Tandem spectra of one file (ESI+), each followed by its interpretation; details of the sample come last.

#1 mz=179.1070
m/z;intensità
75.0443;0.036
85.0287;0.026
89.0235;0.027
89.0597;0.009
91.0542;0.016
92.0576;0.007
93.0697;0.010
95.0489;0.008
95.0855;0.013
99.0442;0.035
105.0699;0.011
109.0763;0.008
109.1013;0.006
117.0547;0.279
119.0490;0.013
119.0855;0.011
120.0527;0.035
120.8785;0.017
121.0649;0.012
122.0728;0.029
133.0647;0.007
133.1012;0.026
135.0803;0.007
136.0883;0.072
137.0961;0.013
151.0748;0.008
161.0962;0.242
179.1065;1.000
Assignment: Neutral losses: H2O to 161.0962. Peaks explained: 161.0962 C11H13O+, 133.1012 C10H13+, 99.0442 C5H7O2+, 91.0542 C7H7+, 85.0287 C4H5O2+, 75.0443 C3H7O2+. C11H15O2+; most likely C11H14O2 as [M+H]+. No structure assigned. tR 0.7 min.
Chance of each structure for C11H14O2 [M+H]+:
  8% CC12CCC(=O)C=C1CCCC2=O
  4% 4,7a-dimethyl-2,3,6,7-tetrahydroindene-1,5-dione, CC1=C2CCC(=O)C2(C)CCC1=O
  3% 5-acetyl-4,6,6-trimethylcyclohexa-2,4-dien-1-one, CC(=O)C1=C(C)C=CC(=O)C1(C)C
  85% not listed

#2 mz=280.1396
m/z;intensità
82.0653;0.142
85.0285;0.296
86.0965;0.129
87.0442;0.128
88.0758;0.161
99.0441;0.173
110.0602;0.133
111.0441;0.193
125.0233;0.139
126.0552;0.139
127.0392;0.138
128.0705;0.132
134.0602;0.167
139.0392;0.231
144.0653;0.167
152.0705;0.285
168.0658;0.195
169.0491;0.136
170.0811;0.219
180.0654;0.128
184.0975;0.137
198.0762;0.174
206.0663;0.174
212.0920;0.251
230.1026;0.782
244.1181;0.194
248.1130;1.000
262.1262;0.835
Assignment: Neutral losses: CH4O to 248.1130, 2 H2O to 244.1181. Assigned ions: 248.1130 C10H18NO6+, 230.1026 C10H16NO5+, 152.0705 C8H10NO2+, 85.0285 C4H5O2+. C11H22NO7+; most likely C11H21NO7 as [M+H]+. No structure assigned. tR 0.9 min.

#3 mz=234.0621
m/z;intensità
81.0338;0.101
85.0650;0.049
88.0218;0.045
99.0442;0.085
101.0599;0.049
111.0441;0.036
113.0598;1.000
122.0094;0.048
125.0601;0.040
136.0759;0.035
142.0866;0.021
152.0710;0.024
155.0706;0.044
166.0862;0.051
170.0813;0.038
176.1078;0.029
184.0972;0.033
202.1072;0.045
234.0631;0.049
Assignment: Ranked ion formulas (unconfirmed): C9H16NO2S2+ (77% of fragment height). The first would be C9H15NO2S2 as [M+H]+. Under C9H16NO2S2+: fragments: 166.0862 C9H12NO2+, 113.0598 C6H9O2+, 101.0599 C5H9O2+, 99.0442 C5H7O2+, 85.0650 C5H9O+, 81.0338 C5H5O+. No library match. tR 1.5 min.

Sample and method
Source given for the study: environmental samples
MS platform: Q Exactive
Preparation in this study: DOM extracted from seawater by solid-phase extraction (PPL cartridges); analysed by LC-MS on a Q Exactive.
Sample: material: coral reef seawater dissolved organic matter; setting: coral reef; extract: solid-phase extraction (PPL); method: Q Exactive LC-MS
Data set: DOM - Curacao Coral Reef
